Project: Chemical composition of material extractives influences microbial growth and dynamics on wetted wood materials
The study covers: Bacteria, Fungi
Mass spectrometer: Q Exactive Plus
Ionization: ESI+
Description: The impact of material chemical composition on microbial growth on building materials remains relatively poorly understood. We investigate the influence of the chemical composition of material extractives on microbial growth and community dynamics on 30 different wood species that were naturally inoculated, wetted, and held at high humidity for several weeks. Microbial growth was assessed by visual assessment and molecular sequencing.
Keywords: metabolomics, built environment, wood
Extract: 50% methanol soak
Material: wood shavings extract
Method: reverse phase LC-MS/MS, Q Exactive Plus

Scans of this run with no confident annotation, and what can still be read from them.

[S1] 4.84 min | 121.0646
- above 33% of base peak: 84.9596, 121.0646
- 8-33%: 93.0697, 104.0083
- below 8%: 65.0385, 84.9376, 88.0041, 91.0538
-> The ion is C8H9O+. This scan alone may not settle the call. Some main peaks are unassigned, so the spectrum may be mixed.

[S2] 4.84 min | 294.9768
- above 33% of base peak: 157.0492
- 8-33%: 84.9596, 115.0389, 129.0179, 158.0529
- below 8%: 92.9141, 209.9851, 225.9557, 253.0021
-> Tentative formulas, best first: C10H9Cl2O6+ 0.40; C10H9KO6P+ 0.11.

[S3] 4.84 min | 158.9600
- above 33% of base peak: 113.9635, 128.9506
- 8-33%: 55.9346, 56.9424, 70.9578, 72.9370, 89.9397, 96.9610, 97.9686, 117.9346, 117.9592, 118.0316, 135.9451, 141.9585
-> Reads as inorganic or metal-containing ion.

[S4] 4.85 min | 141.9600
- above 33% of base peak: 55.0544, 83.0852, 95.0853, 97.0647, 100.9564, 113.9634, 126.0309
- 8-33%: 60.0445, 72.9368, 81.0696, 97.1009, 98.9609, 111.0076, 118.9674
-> Unknown.

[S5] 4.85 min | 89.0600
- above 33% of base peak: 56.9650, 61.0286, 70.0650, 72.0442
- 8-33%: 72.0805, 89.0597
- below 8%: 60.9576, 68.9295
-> Mass differences fit C2H4 to 61.0286. Fragments with one fitting formula: 61.0286 C2H5O2+.

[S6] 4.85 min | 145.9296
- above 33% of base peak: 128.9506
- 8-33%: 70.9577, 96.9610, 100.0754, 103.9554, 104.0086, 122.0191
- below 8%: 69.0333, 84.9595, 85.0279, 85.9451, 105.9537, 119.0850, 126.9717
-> Probably not a sample metabolite as such: iron adduct ion, FeC2H2O4+.

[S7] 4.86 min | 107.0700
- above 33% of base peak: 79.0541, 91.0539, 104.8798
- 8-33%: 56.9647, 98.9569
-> Best ion formula, uncertain: C4H11O3+. Some main peaks are unassigned, so the spectrum may be mixed.

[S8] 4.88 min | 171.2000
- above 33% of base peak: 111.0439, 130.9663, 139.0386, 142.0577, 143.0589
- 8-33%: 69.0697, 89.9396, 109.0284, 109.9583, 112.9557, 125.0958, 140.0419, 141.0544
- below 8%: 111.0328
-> Not annotated.

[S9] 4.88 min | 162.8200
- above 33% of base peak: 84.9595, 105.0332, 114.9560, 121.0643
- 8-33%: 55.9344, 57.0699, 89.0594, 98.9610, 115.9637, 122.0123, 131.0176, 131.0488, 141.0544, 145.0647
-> Unassigned.

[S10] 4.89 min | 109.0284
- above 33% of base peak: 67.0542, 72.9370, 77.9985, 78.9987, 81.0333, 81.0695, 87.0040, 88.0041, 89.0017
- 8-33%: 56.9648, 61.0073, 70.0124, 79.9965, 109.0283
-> The ion is C6H5O2+. Some main peaks are unassigned, so the spectrum may be mixed.

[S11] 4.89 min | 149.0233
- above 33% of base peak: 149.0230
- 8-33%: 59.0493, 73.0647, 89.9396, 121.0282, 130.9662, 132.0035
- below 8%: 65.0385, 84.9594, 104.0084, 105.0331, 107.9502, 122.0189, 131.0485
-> Best ion formula, uncertain: C8H5O3+. Possibly formed in the source.

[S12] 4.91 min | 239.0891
- above 33% of base peak: 105.0333 [C7H5O+], 163.0751 [C10H11O2+ (H5NaO3 lost)], 239.0890 [C10H16NaO5+ precursor]
- 8-33%: 59.0491 [C3H7O+], 119.0851 [C9H11+], 220.1443
- below 8%: 91.0541 [C7H7+], 149.0588 [C9H9O2+ (CH7NaO3 lost)], 221.7902
-> Tentatively Lactone G (AA-DEG), O=C1CCCCC(=O)OCCOCCO1 (C10H16O5, [M+Na]+). This ion alone may not settle the call.

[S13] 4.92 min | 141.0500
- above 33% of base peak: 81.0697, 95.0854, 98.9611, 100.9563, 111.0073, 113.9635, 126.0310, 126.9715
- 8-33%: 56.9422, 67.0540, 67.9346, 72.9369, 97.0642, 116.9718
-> No annotation.

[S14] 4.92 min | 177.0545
- above 33% of base peak: 128.9506, 149.0231 [C8H5O3+ (C2H4 lost)]
- 8-33%: 55.9347, 70.9578, 96.9608, 117.9347, 135.9453
- below 8%: 72.9369, 88.9683, 89.9398, 107.9502, 113.9637, 150.0264, 158.9612
-> Tentatively Monoethyl phthalate, CCOC(=O)c1ccccc1C(=O)O (C10H10O4, [M+H-H2O]+).
Ranked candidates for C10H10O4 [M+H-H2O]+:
  Monoethyl phthalate, CCOC(=O)c1ccccc1C(=O)O (0.52)
  not listed (0.48)

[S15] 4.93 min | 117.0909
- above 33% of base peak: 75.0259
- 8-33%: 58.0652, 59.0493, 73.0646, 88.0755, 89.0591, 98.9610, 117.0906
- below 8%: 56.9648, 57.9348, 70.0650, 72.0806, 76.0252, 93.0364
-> Best ion formula, uncertain: C6H13O2+. Some main peaks are unassigned, so the spectrum may be mixed.

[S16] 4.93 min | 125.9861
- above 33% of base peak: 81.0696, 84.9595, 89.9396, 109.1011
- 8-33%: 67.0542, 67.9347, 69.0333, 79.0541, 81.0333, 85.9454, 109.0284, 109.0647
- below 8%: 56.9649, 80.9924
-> Unassigned.

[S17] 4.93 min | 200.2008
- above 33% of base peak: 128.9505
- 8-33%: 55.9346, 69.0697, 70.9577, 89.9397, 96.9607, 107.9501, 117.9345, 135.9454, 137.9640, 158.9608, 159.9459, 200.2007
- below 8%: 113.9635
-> Best ion formula, uncertain: C12H26NO+. This spectrum alone may not be enough to confirm it. Some main peaks are unassigned, so the spectrum may be mixed.

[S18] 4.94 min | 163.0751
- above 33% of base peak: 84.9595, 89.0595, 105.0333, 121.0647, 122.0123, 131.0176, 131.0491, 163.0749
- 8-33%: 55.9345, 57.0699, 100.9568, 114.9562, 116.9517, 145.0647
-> Ion C10H11O2+, likely [M+H]+ of C10H10O2; structure open.

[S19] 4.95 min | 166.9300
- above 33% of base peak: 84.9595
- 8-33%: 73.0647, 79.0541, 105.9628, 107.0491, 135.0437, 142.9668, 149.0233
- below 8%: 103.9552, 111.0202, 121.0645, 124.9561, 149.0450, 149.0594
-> Not annotated.

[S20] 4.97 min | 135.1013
- above 33% of base peak: 73.0647 [C4H9O+ (piece *CCOCC)]
- 8-33%: 89.0595 [C4H9O2+ (C2H6O lost)]
- below 8%: 59.0492, 74.0680, 107.0487, 117.0911, 118.0315
-> Likely 2-(2-Ethoxyethoxy)ethanol, CCOCCOCCO (C6H14O3, [M+H]+).
Ranked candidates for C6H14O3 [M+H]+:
  2-(2-Ethoxyethoxy)ethanol, CCOCCOCCO (0.80)
  not listed (0.20)

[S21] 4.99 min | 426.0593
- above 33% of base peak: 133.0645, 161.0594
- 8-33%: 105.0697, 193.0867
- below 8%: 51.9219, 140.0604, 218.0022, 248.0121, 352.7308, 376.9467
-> Fragments with one fitting formula: 105.0697 C8H9+. Tentative formulas, best first: C19H17NNaO7S+ 0.10.

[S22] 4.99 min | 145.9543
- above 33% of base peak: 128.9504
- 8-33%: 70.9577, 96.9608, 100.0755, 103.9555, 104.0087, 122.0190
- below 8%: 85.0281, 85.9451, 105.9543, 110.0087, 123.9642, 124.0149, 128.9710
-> Reads as inorganic or metal-containing ion.

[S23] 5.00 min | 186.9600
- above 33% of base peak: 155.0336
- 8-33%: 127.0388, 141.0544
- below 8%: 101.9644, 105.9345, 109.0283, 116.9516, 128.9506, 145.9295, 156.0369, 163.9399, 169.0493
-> Reads as inorganic or metal-containing ion.

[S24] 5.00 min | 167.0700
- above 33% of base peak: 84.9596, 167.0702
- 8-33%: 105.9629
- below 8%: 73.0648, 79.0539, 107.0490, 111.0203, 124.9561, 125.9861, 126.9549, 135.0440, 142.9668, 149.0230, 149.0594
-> The ion is C9H11O3+. Possibly formed in the source. Some main peaks are unassigned, so the spectrum may be mixed.

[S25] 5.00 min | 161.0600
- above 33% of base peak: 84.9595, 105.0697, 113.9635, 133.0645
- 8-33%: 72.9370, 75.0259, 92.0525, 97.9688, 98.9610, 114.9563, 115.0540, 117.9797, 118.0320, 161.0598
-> Best ion formula, uncertain: C10H9O2+. Some main peaks are unassigned, so the spectrum may be mixed.

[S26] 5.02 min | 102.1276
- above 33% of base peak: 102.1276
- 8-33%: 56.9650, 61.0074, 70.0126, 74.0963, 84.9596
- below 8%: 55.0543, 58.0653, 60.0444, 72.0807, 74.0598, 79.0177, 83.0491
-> The ion is C6H16N+.

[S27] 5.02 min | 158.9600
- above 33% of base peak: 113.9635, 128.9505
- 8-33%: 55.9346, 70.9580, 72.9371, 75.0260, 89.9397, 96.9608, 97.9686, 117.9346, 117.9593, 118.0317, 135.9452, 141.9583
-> Reads as inorganic or metal-containing ion.

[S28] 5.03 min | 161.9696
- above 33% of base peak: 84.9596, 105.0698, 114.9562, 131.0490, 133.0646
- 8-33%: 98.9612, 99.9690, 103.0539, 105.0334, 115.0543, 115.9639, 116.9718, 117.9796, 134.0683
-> Mass differences fit CO2 to 117.9796, CH2O2 to 115.9639.

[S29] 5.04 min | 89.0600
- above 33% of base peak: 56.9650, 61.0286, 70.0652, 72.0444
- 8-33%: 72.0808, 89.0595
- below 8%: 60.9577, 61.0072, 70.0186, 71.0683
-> Mass differences fit C2H4 to 61.0286. Fragments with one fitting formula: 61.0286 C2H5O2+.
